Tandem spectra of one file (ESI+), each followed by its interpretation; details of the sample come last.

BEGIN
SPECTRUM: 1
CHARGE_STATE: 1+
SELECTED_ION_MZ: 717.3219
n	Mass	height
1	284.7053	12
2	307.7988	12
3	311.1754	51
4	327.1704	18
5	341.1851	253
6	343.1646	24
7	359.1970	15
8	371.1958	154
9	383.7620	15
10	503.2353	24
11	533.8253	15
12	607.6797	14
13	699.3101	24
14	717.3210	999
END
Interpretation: Tentative formulas, best first: C36H49N2O13+, score 0.60. Top candidate: [M+H]+ of C36H48N2O13. If C36H49N2O13+: assigned ions: 699.3101 C36H47N2O12+, 371.1958 C21H27N2O4+, 359.1970 C20H27N2O4+, 343.1646 C19H23N2O4+, 341.1851 C20H25N2O3+, 327.1704 C19H23N2O3+, 311.1754 C19H23N2O2+. Retention time: 216 s.

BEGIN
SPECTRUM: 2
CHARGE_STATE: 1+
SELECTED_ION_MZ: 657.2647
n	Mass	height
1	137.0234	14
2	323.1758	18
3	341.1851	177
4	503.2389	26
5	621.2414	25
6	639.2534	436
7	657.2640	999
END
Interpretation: Neutral losses: H2O to 639.2534. Tentative formulas, best first: C33H41N2O12+, score 0.77. Top candidate: [M+H]+ of C33H40N2O12. If C33H41N2O12+: fragment formulas: 639.2534 C33H39N2O11+, 503.2389 C26H35N2O8+, 341.1851 C20H25N2O3+, 323.1758 C20H23N2O2+. Retention time: 222 s.

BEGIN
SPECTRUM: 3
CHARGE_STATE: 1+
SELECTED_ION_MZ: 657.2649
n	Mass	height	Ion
1	311.1748	84	C19H23N2O2+
2	323.1748	22	C20H23N2O2+
3	341.1853	234	C20H25N2O3+
4	353.1845	24	C21H25N2O3+
5	503.2397	22
6	621.2469	28
7	639.2534	471	C33H39N2O11+ loss of H2O
8	657.2639	999	C33H41N2O12+ (precursor)
END
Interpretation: Tentative composition C33H41N2O12+. Another ion of the same compound would help confirm this. Retention time: 219 s.

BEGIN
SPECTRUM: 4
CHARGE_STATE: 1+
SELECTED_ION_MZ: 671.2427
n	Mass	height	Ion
1	137.0232	113	C7H5O3+
2	210.0536	44
3	222.2343	37
4	228.8404	41
5	239.1172	55	C15H15N2O+
6	242.0807	90	C14H12NO3+
7	295.1457	46
8	305.1280	380	C19H17N2O2+
9	311.1381	75	C18H19N2O3+
10	323.1390	699	C19H19N2O3+
11	327.6618	39
12	337.1540	999	C20H21N2O3+
13	341.1494	536	C19H21N2O4+
14	341.1874	86
15	355.1635	433
16	373.1750	216	C20H25N2O5+
17	461.8108	37
18	498.2914	46
19	553.0135	39
20	671.2424	443	C33H39N2O13+ (precursor)
END
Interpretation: Tentative composition C33H39N2O13+. Retention time: 214 s.

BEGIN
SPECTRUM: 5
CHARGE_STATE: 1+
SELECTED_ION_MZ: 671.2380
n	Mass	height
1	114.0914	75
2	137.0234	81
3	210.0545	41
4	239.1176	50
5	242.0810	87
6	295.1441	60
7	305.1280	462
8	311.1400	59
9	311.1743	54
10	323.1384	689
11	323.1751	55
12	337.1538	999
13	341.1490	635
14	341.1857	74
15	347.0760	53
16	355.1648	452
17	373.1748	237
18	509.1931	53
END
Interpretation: Small ions: 114.0914 C6H12NO+. Tentative formulas, best first: C40H35N2O8+, score 0.14. Retention time: 223 s.

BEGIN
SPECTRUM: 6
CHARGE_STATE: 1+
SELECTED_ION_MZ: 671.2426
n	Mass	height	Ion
1	114.0916	58	C6H12NO+
2	137.0232	107	C7H5O3+
3	161.8405	35
4	239.1175	61	C15H15N2O+
5	242.0808	67	C14H12NO3+
6	268.0976	37
7	295.1435	69	C18H19N2O2+
8	305.1281	409	C19H17N2O2+
9	311.1382	49	C18H19N2O3+
10	323.1382	573	C19H19N2O3+
11	325.1924	51
12	337.1537	999	C20H21N2O3+
13	341.1487	610	C19H21N2O4+
14	355.1644	422	C20H23N2O4+
15	373.1752	254	C20H25N2O5+
16	377.9113	40
17	532.9290	32
18	626.1893	38
19	671.2404	364	C33H39N2O13+ (precursor)
END
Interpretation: Tentative composition C33H39N2O13+. Retention time: 217 s.

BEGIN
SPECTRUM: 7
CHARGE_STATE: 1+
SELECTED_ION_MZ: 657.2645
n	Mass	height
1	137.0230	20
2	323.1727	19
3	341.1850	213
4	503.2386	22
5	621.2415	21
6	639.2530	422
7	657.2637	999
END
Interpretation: Neutral losses: H2O to 639.2530. Tentative formulas, best first: C33H41N2O12+, score 0.75. Top candidate: [M+H]+ of C33H40N2O12. If C33H41N2O12+: fragments: 639.2530 C33H39N2O11+, 503.2386 C26H35N2O8+, 341.1850 C20H25N2O3+, 137.0230 C7H5O3+. Retention time: 221 s.

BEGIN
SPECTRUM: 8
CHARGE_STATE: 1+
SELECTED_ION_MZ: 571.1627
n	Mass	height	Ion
1	51.0049	28
2	111.9243	28
3	167.0317	33	C6H8NaO4+
4	203.0520	42	C6H12NaO6+
5	290.8356	27
6	391.0982	201
7	409.1096	678	C17H22NaO10+
8	530.2151	45
9	571.1616	999	C23H32NaO15+ (precursor)
END
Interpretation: Likely Sibiricose A1, COc1cc(C=CC(=O)OCC2OC(OC3(CO)OC(CO)C(O)C3O)C(O)C(O)C2O)cc(OC)c1O or a close isomer (C23H32O15, [M+Na]+). Retention time: 222 s.
Structure candidates for C23H32O15 [M+Na]+, most likely first: Sibiricose A6, COc1cc(C=CC(=O)OC2C(O)C(CO)OC2(CO)OC2OC(CO)C(O)C(O)C2O)cc(OC)c1O 13%; Sibiricose A1, COc1cc(C=CC(=O)OCC2OC(OC3(CO)OC(CO)C(O)C3O)C(O)C(O)C2O)cc(OC)c1O 4%; other 83%

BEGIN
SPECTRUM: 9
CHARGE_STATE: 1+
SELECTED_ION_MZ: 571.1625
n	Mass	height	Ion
1	167.0311	43	C6H8NaO4+
2	203.0521	51	C6H12NaO6+
3	391.0990	170	C17H20NaO9+
4	409.1097	703	C17H22NaO10+
5	571.1620	999	C23H32NaO15+ (precursor)
END
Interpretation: Likely Sibiricose A1, COc1cc(C=CC(=O)OCC2OC(OC3(CO)OC(CO)C(O)C3O)C(O)C(O)C2O)cc(OC)c1O or a close isomer (C23H32O15, [M+Na]+). Retention time: 220 s.
Structure candidates for C23H32O15 [M+Na]+, most likely first: Sibiricose A6, COc1cc(C=CC(=O)OC2C(O)C(CO)OC2(CO)OC2OC(CO)C(O)C(O)C2O)cc(OC)c1O 13%; Sibiricose A1, COc1cc(C=CC(=O)OCC2OC(OC3(CO)OC(CO)C(O)C3O)C(O)C(O)C2O)cc(OC)c1O 4%; other 83%

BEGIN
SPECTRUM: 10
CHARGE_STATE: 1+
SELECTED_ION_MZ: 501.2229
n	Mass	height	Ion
1	381.1786	15
2	398.1588	9
3	411.1904	121	C23H27N2O5+ loss of C3H6O3
4	423.1919	13	C24H27N2O5+ loss of C2H6O3
5	441.2011	226	C24H29N2O6+ loss of C2H4O2
6	483.2113	16	C26H31N2O7+ loss of H2O
7	501.2221	999	C26H33N2O8+ (precursor)
END
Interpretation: C26H33N2O8+; most likely C26H32N2O8 as [M+H]+. No structure assigned. Retention time: 215 s.

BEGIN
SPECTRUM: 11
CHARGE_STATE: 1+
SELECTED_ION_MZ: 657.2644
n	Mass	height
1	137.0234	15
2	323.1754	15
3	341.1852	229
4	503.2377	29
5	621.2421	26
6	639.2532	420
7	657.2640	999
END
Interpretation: Neutral losses: H2O to 639.2532. Tentative formulas, best first: C33H41N2O12+, score 0.66. Top candidate: [M+H]+ of C33H40N2O12. If C33H41N2O12+: main product ions: 639.2532 C33H39N2O11+, 621.2421 C33H37N2O10+, 503.2377 C26H35N2O8+, 341.1852 C20H25N2O3+. Retention time: 220 s.

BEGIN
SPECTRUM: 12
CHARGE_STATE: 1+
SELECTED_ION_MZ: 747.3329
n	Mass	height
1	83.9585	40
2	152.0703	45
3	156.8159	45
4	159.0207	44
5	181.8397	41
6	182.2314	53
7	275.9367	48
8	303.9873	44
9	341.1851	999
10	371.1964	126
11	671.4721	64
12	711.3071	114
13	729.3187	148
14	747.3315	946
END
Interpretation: Tentative formulas, best first: C41H49ClFN4O6+, score 0.55. Top candidate: [M+H]+ of C41H48ClFN4O6. If C41H49ClFN4O6+: assigned ions: 729.3187 C41H47ClFN4O5+, 341.1851 C20H25N2O3+, 152.0703 C8H10NO2+. Retention time: 217 s.

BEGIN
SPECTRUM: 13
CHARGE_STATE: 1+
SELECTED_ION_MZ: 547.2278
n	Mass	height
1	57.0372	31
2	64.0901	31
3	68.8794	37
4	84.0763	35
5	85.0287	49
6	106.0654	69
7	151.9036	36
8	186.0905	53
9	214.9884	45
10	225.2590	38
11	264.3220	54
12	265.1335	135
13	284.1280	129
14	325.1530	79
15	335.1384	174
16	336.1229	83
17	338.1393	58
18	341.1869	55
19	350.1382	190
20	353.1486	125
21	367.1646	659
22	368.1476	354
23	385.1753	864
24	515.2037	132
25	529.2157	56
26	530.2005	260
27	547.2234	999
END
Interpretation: Neutral losses: NH3 to 530.2005, C6H10O5 to 385.1753, C6H12O6 to 367.1646. Small ions: 106.0654 C7H8N+, 85.0287 C4H5O2+. Retention time: 217 s.

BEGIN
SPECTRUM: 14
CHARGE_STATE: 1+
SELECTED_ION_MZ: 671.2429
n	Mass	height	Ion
1	98.9186	36
2	114.0915	98	C6H12NO+
3	137.0229	77	C7H5O3+
4	239.1180	62	C15H15N2O+
5	242.0813	77	C14H12NO3+
6	295.1429	77	C18H19N2O2+
7	305.1277	404	C19H17N2O2+
8	311.1394	72	C18H19N2O3+
9	312.0465	33
10	323.1384	671	C19H19N2O3+
11	337.1538	999	C20H21N2O3+
12	341.1081	33
13	341.1490	631	C19H21N2O4+
14	355.1643	414	C20H23N2O4+
15	373.1743	221	C20H25N2O5+
16	469.0605	39
17	509.1907	41	C27H29N2O8+
18	671.2392	331	C33H39N2O13+ (precursor)
END
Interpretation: Tentative composition C33H39N2O13+. Retention time: 216 s.

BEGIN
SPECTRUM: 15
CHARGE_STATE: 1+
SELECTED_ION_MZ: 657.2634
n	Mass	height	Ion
1	311.1747	999	C19H23N2O2+
2	341.1852	65	C20H25N2O3+
3	353.1858	31
4	639.2523	116	C33H39N2O11+ loss of H2O
5	657.2634	271	C33H41N2O12+ (precursor)
END
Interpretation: Tentative composition C33H41N2O12+. Another ion of the same compound would help confirm this. Retention time: 217 s.

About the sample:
Sample origin: Hedera canariensis
Instrument: Orbitrap Fusion
Study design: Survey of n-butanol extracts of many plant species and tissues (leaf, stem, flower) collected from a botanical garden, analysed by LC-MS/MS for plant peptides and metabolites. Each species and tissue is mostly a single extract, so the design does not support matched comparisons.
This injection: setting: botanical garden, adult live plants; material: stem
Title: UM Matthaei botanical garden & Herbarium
